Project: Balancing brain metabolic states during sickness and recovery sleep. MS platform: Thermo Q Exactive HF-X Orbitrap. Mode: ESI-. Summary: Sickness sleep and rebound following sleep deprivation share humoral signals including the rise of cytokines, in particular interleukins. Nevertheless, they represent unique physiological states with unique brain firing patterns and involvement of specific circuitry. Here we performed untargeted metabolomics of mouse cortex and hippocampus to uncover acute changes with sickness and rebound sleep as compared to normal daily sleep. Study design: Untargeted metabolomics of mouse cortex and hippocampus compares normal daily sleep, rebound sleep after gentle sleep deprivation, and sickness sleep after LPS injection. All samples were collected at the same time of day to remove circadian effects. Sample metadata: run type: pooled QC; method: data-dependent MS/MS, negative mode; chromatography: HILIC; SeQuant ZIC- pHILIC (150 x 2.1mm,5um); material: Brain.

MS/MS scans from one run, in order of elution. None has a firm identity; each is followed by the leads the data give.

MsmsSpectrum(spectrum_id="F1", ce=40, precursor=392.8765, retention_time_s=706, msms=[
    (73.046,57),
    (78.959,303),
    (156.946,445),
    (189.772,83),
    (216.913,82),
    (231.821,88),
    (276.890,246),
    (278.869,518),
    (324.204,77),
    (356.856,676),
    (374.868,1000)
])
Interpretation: Likely inorganic or metal-containing ion.

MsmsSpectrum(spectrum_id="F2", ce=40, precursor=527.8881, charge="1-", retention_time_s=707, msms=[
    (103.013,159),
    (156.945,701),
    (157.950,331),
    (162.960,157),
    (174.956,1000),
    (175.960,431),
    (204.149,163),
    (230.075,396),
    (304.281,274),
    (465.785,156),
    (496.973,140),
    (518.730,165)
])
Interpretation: Likely inorganic or metal-containing ion.

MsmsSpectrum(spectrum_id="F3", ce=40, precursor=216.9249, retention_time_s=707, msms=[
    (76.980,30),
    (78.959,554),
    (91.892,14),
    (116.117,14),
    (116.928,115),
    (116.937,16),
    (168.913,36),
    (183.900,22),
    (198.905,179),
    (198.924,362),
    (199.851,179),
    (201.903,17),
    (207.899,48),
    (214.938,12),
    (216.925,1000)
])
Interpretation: Likely inorganic or metal-containing ion. The spectrum may be mixed.

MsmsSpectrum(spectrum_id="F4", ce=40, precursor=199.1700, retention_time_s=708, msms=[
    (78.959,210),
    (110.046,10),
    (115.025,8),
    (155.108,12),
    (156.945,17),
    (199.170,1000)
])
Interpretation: The ion is C12H23O2-.

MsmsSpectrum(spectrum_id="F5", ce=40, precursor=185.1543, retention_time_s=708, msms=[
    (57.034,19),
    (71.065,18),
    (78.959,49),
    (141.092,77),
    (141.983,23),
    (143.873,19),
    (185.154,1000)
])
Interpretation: Best ion formula, uncertain: C11H21O2-.

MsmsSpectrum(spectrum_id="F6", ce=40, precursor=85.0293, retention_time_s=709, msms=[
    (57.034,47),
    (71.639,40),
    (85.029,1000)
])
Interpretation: Ion C4H5O2-, likely [M-H]- of C4H6O2; structure open. This scan alone may not settle the call.
Possible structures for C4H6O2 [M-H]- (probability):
47% Methacrylic acid, C=C(C)C(=O)O
13% Crotonic acid, CC=CC(=O)O
40% other
Assigned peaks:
85.029 C4H5O2- precursor
57.034 C3H5O- (CO lost)

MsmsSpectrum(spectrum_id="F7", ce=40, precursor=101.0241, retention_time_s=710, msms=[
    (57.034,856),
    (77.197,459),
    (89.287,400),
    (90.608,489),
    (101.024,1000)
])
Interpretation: The ion is C4H5O3-. This scan alone may not settle the call. The spectrum may be mixed.

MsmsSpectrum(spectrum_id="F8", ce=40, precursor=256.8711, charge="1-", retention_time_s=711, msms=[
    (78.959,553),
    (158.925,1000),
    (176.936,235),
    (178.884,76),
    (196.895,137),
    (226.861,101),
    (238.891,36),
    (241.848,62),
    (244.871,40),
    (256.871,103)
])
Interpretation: Likely inorganic or metal-containing ion. The spectrum may be mixed.

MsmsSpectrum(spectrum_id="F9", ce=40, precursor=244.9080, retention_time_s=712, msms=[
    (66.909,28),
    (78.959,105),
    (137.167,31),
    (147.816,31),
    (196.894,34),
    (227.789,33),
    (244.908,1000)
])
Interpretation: Best ion formula, uncertain: C8Cl3N2O-.

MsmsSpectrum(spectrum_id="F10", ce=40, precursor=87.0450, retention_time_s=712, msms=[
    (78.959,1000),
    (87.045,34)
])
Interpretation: Best ion formula, uncertain: C4H7O2-. Much of the strong signal is not assigned to this ion. The spectrum may be mixed.

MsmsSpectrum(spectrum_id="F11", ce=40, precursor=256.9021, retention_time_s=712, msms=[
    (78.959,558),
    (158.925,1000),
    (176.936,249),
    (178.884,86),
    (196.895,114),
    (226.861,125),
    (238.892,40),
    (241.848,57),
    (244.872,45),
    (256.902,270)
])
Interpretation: Likely inorganic or metal-containing ion.

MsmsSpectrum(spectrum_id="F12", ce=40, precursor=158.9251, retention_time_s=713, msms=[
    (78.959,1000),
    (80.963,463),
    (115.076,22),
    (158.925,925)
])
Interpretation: Likely inorganic or metal-containing ion. The spectrum may be mixed.

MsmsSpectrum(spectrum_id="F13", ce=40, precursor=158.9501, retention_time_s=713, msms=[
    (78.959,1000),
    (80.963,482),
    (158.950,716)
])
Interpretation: Likely inorganic or metal-containing ion. The spectrum may be mixed.

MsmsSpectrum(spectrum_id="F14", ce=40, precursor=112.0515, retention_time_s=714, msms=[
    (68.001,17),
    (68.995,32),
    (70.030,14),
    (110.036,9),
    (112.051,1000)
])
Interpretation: The ion is C4H6N3O-.

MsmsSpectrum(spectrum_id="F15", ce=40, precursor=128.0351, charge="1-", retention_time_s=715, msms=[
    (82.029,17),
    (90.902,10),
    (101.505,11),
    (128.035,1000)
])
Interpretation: The ion is C5H6NO3-. This scan alone may not settle the call.

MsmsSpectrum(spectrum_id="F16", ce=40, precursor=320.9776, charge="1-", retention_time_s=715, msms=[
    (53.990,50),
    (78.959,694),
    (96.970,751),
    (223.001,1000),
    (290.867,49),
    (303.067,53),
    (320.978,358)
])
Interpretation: Best ion formula, uncertain: C6H11O11P2-.
Assigned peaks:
320.978 C6H11O11P2- precursor
223.001 C6H8O7P- (H3PO4 lost)
96.970 H2O4P-
78.959 O3P-
